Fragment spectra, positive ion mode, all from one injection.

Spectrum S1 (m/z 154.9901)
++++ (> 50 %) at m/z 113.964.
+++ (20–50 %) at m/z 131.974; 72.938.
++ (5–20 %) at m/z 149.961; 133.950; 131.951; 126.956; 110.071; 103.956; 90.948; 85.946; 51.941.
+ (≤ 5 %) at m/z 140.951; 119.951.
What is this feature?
Likely inorganic or metal-containing ion. tR 55 s.

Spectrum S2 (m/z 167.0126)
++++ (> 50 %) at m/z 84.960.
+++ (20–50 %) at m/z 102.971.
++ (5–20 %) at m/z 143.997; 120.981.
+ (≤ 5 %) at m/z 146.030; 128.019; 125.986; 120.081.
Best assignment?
Likely inorganic or metal-containing ion. tR 57 s.

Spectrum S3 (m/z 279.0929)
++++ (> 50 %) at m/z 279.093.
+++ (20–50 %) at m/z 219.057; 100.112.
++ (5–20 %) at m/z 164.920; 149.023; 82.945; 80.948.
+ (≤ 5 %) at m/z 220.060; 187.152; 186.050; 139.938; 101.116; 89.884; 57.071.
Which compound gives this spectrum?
The ion is C18H16OP+. This scan alone may not settle the call. tR 58 s.

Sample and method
Organism or sample type: Homo sapiens
Acquired on: Q Exactive
Material: blood plasma
Project: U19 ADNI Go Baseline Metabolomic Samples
Keywords: plasma
